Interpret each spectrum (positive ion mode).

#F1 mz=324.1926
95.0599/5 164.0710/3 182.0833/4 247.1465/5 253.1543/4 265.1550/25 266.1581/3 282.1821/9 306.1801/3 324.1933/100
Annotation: Best ion formula, uncertain: C16H26N3O4+. (p = 0.83). It comes off at 170 s.
Assigned peaks: 324.1933 C16H26N3O4+ (precursor); 282.1821 C14H24N3O3+; 265.1550 C14H21N2O3+; 253.1543 C13H21N2O3+; 164.0710 C9H10NO2+; 95.0599 C5H7N2+

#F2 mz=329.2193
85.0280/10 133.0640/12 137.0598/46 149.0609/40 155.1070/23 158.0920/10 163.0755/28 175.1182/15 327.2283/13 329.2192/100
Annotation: Likely formula C15H28N4O4 ([M+H]+, ion C15H29N4O4+). (p = 0.83). It comes off at 172 s.
Assigned peaks: 329.2192 C15H29N4O4+ (precursor); 175.1182 C6H15N4O2+; 163.0755 C10H11O2+; 158.0920 C6H12N3O2+; 155.1070 C9H15O2+; 137.0598 C8H9O2+; 133.0640 C9H9O+; 85.0280 C4H5O2+

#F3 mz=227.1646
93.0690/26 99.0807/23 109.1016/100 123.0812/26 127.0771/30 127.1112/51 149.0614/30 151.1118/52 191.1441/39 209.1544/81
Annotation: Likely formula C13H22O3 ([M+H]+, ion C13H23O3+). (p = 0.88). It comes off at 175 s.
Assigned peaks: 209.1544 C13H21O2+; 191.1441 C13H19O+; 151.1118 C10H15O+; 127.1112 C8H15O+; 123.0812 C8H11O+; 109.1016 C8H13+; 99.0807 C6H11O+
Chance of each structure for C13H22O3 [M+H]+: 6,6-dimethyl-2,5,10-undecanetrione, CC(=O)CCCC(C)(C)C(=O)CCC(C)=O: 0.19; something else: 0.81

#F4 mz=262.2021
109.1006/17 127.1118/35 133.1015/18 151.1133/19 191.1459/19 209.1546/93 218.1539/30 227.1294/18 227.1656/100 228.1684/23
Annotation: Composition C13H28NO4+; not identified further. A better scan would help confirm this. It comes off at 176 s.

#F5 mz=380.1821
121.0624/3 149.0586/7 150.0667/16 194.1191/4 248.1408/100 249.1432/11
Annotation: [M+H]+ of C18H25N3O6, probably CCCCCC(=O)Cc1cnc2ccn(C3OC(CO)C(O)C3O)c(=O)n12. (p = 0.75). It comes off at 178 s.
Assigned peaks: 248.1408 C15H20O3+•; 150.0667 C7H8N3O+
Chance of each structure for C18H25N3O6 [M+H]+: CCCCCC(=O)Cc1cnc2ccn(C3OC(CO)C(O)C3O)c(=O)n12: 0.75; something else: 0.25

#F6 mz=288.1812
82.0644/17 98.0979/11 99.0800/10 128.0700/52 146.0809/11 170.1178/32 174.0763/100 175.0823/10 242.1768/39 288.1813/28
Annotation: Best ion formula, uncertain: C14H26NO5+. (p = 0.68). It comes off at 178 s.
Assigned peaks: 288.1813 C14H26NO5+ (precursor); 174.0763 C7H12NO4+; 170.1178 C9H16NO2+; 146.0809 C6H12NO3+; 128.0700 C6H10NO2+; 99.0800 C6H11O+; 82.0644 C5H8N+

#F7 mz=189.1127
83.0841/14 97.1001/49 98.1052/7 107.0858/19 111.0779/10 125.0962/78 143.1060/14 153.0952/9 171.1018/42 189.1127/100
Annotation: [M+H]+ of C9H16O4; best candidate, uncertain: Azelaic acid, O=C(O)CCCCCCCC(=O)O. A better scan would help confirm this. (p = 0.64). It comes off at 178 s.
Assigned peaks: 189.1127 C9H17O4+ (precursor); 171.1018 C9H15O3+; 143.1060 C8H15O2+; 125.0962 C8H13O+; 107.0858 C8H11+
Chance of each structure for C9H16O4 [M+H]+: Azelaic acid, O=C(O)CCCCCCCC(=O)O: 0.64; something else: 0.36

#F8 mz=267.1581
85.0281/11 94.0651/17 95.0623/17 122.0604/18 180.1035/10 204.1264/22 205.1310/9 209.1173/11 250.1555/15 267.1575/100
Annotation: By mass alone: 94.0651 C6H8N+, 85.0281 C4H5O2+. Formula: undetermined. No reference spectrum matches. It comes off at 179 s.

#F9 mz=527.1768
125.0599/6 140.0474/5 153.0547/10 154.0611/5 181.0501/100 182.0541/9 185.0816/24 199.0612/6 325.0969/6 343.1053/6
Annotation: [M+H]+ of C24H30O13; a weak lead is COc1cc(C(=O)OCC2OC(Oc3cc(OC)c(OC)c(OC)c3)C(O)C(O)C2O)cc(OC)c1O or something close to it. Likely class: Tannins. (p = 0.53). It comes off at 179 s.
Assigned peaks: 199.0612 C9H11O5+; 185.0816 C9H13O4+; 181.0501 C9H9O4+; 153.0547 C8H9O3+; 125.0599 C7H9O2+
Chance of each structure for C24H30O13 [M+H]+: COc1cc(C(=O)OCC2OC(Oc3cc(OC)c(OC)c(OC)c3)C(O)C(O)C2O)cc(OC)c1O: 0.12; COc1cc(OC)c(OC2OC(COC(=O)c3cc(OC)c(O)c(OC)c3)C(O)C(O)C2O)c(OC)c1 (in silico): 0.04; something else: 0.84

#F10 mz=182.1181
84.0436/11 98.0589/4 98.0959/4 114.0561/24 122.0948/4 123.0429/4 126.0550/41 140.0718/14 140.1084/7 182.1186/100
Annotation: Likely formula C10H15NO2 ([M+H]+, ion C10H16NO2+). A better scan would help confirm this. (p = 0.75). It comes off at 182 s.
Assigned peaks: 182.1186 C10H16NO2+ (precursor); 126.0550 C6H8NO2+; 98.0959 C6H12N+; 84.0436 C4H6NO+

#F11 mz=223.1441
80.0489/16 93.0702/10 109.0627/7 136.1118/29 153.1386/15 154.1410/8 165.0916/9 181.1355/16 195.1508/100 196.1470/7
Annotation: Composition C12H19N2O2+; not identified further. A better scan would help confirm this. It comes off at 182 s.

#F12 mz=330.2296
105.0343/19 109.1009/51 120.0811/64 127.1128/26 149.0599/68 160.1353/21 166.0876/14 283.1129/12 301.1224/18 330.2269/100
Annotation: Best ion formula, uncertain: C17H32NO5+. A better scan would help confirm this. (p = 0.76). It comes off at 183 s.
Assigned peaks: 330.2269 C17H32NO5+ (precursor); 149.0599 C9H9O2+; 127.1128 C8H15O+; 109.1009 C8H13+; 105.0343 C7H5O+

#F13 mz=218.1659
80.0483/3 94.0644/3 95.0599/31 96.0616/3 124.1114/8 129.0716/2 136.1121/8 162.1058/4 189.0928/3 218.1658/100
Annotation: Best ion formula, uncertain: C13H20N3+. (p = 0.55). It comes off at 183 s.
Assigned peaks: 218.1658 C13H20N3+ (precursor); 136.1121 C9H14N+; 124.1114 C8H14N+; 95.0599 C5H7N2+; 94.0644 C6H8N+

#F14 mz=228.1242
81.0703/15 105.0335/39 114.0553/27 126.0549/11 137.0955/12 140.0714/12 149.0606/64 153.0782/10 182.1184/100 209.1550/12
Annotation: Best ion formula, uncertain: C11H18NO4+. (p = 0.77). It comes off at 184 s.
Assigned peaks: 182.1184 C10H16NO2+; 153.0782 C8H11NO2+•; 149.0606 C9H9O2+; 140.0714 C7H10NO2+; 137.0955 C9H13O+; 126.0549 C6H8NO2+; 114.0553 C5H8NO2+; 105.0335 C7H5O+; 81.0703 C6H9+

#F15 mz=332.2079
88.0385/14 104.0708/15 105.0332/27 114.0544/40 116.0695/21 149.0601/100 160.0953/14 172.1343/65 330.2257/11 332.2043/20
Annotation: By mass alone: 114.0544 C5H8NO2+, 104.0708 C4H10NO2+. Formula: undetermined. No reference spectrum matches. It comes off at 188 s.

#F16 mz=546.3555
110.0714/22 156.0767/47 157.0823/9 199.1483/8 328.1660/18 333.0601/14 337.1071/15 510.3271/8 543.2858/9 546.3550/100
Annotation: [M+H]+ of C30H47N3O6; a weak lead is His-CA, CC(CCC(=O)NC(Cc1cnc[nH]1)C(=O)O)C1CCC2C3C(O)CC4CC(O)CCC4(C)C3CC(O)C12C or something close to it. (p = 0.58). It comes off at 189 s.
Assigned peaks: 546.3550 C30H48N3O6+ (precursor); 328.1660 C18H22N3O3+; 199.1483 C15H19+; 156.0767 C6H10N3O2+; 110.0714 C5H8N3+
Chance of each structure for C30H47N3O6 [M+H]+: His-CA, CC(CCC(=O)NC(Cc1cnc[nH]1)C(=O)O)C1CCC2C3C(O)CC4CC(O)CCC4(C)C3CC(O)C12C: 0.14; CC(CCC(=O)c1ncc(CC(N)C(=O)O)[nH]1)C1CCC2C3C(O)CC4CC(O)CCC4(C)C3CC(O)C12C: 0.08; something else: 0.78

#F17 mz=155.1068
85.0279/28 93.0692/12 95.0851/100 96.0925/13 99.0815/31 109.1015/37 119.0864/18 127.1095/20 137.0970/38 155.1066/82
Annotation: Likely formula C9H14O2 ([M+H]+, ion C9H15O2+). (p = 0.90). It comes off at 193 s.
Assigned peaks: 155.1066 C9H15O2+ (precursor); 137.0970 C9H13O+; 119.0864 C9H11+; 109.1015 C8H13+; 99.0815 C6H11O+; 95.0851 C7H11+; 93.0692 C7H9+; 85.0279 C4H5O2+
Chance of each structure for C9H14O2 [M+H]+: 5-pent-1-enyloxolan-2-one, CCCC=CC1CCC(=O)O1: 0.14; 5-(3-methylbut-1-enyl)oxolan-2-one, CC(C)C=CC1CCC(=O)O1: 0.04; something else: 0.82

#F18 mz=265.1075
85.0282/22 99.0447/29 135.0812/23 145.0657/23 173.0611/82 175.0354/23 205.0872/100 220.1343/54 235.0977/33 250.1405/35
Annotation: Losses from the precursor: CH2O to 235.0977. By mass alone: 135.0812 C9H11O+, 99.0447 C5H7O2+, 85.0282 C4H5O2+. Formula: undetermined. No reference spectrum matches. It comes off at 193 s.

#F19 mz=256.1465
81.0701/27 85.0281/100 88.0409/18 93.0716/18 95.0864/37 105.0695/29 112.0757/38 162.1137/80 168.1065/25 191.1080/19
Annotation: By mass alone: 112.0757 C6H10NO+, 105.0695 C8H9+, 81.0701 C6H9+. Formula: undetermined. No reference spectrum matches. It comes off at 193 s.

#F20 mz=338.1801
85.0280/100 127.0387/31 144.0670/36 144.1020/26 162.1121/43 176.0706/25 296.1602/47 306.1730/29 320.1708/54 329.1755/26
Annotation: By mass alone: 144.1020 C7H14NO2+, 85.0280 C4H5O2+. Formula: undetermined. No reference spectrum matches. It comes off at 195 s.

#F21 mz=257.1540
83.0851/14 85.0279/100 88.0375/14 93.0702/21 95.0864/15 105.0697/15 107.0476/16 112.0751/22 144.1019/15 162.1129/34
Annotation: Best ion formula, uncertain: C17H21O2+. A better scan would help confirm this. (p = 0.79). It comes off at 196 s.
Assigned peaks: 105.0697 C8H9+; 95.0864 C7H11+; 93.0702 C7H9+; 85.0279 C4H5O2+; 83.0851 C6H11+

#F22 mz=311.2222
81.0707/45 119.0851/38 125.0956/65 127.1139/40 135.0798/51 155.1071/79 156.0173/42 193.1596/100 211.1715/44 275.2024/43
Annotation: Composition C18H31O4+; not identified further. It comes off at 198 s.

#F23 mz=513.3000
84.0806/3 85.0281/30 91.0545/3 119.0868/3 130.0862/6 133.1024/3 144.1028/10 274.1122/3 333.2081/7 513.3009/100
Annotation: By mass alone: 130.0862 C6H12NO2+, 91.0545 C7H7+, 85.0281 C4H5O2+, 84.0806 C5H10N+. Formula: undetermined. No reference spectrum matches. It comes off at 201 s.

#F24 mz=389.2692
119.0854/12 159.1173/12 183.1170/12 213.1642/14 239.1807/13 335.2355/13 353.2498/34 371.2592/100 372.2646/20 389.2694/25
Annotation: [M+H-2H2O]+ of C24H40O6; a weak lead is 2b-Hydroxycholate, CC(CCC(=O)O)C1CCC2C3C(O)CC4CC(O)C(O)CC4(C)C3CC(O)C12C or something close to it. (p = 0.58). It comes off at 202 s.
Assigned peaks: 389.2694 C24H37O4+ (precursor); 371.2592 C24H35O3+; 239.1807 C18H23+; 213.1642 C16H21+; 183.1170 C14H15+; 159.1173 C12H15+; 119.0854 C9H11+

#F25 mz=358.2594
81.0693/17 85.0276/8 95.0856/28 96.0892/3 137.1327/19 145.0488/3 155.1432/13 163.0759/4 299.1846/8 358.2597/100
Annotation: Likely formula C19H35NO5 ([M+H]+, ion C19H36NO5+). (p = 0.78). It comes off at 202 s.
Assigned peaks: 358.2597 C19H36NO5+ (precursor); 299.1846 C16H27O5+; 163.0759 C10H11O2+; 155.1432 C10H19O+; 145.0488 C6H9O4+; 137.1327 C10H17+; 95.0856 C7H11+; 85.0276 C4H5O2+; 81.0693 C6H9+

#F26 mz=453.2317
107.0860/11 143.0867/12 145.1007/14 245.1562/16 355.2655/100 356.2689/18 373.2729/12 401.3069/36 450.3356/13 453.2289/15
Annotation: Best ion formula, uncertain: C24H37O6S+. It comes off at 209 s.

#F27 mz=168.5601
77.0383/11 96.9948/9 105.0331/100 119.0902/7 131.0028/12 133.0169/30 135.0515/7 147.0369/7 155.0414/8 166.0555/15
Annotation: Formula: undetermined. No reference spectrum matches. It comes off at 213 s.

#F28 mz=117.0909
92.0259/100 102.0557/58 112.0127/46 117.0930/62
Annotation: Best ion formula, uncertain: C6H13O2+. A better scan would help confirm this. It comes off at 214 s.

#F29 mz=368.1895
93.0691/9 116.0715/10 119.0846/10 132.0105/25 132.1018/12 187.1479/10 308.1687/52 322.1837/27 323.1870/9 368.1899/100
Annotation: Likely formula C19H29NO4S ([M+H]+, ion C19H30NO4S+). (p = 0.84). It comes off at 215 s.
Assigned peaks: 368.1899 C19H30NO4S+ (precursor); 322.1837 C18H28NO2S+; 308.1687 C17H26NO2S+; 187.1479 C14H19+; 132.1018 C6H14NO2+; 132.0105 C4H6NO2S+; 116.0715 C5H10NO2+; 93.0691 C7H9+

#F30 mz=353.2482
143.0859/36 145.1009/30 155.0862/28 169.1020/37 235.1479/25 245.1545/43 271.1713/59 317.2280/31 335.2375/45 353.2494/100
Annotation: Composition C24H33O2+; not identified further. Likely class: Steroids and steroid derivatives. May be an in-source fragment. (p = 1.00). It comes off at 217 s.
Assigned peaks: 353.2494 C24H33O2+ (precursor); 335.2375 C24H31O+; 317.2280 C24H29+; 245.1545 C16H21O2+; 235.1479 C18H19+; 169.1020 C13H13+; 155.0862 C12H11+; 145.1009 C11H13+; 143.0859 C11H11+

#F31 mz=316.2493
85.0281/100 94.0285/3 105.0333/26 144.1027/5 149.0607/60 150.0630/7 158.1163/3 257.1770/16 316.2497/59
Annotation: Composition C17H34NO4+; not identified further. Likely class: Fatty Acyls. A better scan would help confirm this. (p = 0.98). It comes off at 218 s.
Assigned peaks: 316.2497 C17H34NO4+ (precursor); 149.0607 C9H9O2+; 144.1027 C7H14NO2+; 105.0333 C7H5O+; 85.0281 C4H5O2+

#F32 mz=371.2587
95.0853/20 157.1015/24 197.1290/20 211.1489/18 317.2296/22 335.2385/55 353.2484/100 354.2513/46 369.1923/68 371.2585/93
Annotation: Composition C24H35O3+; not identified further. It comes off at 218 s.

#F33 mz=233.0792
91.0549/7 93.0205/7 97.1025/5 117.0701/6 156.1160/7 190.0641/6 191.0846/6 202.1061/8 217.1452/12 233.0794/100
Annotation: Best ion formula, uncertain: C11H14NaO4+. A better scan would help confirm this. It comes off at 220 s.

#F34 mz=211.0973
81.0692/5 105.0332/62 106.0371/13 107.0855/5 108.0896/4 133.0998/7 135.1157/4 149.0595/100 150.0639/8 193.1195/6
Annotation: Likely formula C11H14O4 ([M+H]+, ion C11H15O4+). A better scan would help confirm this. (p = 0.83). It comes off at 222 s.
Assigned peaks: 149.0595 C9H9O2+; 107.0855 C8H11+; 105.0332 C7H5O+; 81.0692 C6H9+
Chance of each structure for C11H14O4 [M+H]+: 2-(2-Hydroxyethoxy)ethyl benzoate, O=C(OCCOCCO)c1ccccc1: 0.27; 2-(methoxymethoxy)ethyl benzoate, COCOCCOC(=O)c1ccccc1: 0.03; something else: 0.70

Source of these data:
Sample origin: Homo sapiens
Instrument: maXis
Preparation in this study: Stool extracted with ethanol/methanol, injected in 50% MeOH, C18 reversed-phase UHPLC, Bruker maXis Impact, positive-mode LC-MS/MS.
Clinical group: rotavirus vaccine non-responder
Extract: ethanol extraction
Material: stool
Recent antibiotic use: <6 months
Project: CMI - UVA Fecal Metabolomics 10.11.2018
MassIVE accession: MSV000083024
